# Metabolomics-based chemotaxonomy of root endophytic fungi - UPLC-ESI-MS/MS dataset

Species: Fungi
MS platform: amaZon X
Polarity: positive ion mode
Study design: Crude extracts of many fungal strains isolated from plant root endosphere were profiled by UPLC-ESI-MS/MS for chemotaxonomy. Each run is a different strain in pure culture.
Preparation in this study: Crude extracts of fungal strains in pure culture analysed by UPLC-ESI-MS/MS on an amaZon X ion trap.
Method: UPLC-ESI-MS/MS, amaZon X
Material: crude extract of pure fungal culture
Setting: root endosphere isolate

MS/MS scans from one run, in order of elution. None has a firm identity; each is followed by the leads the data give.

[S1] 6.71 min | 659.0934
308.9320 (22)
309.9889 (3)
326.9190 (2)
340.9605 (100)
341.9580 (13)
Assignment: Likely inorganic or metal-containing ion. Estimated probability 0.65.

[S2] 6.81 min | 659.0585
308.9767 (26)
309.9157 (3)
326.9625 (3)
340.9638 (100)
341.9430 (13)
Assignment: Likely inorganic or metal-containing ion. Estimated probability 0.65.
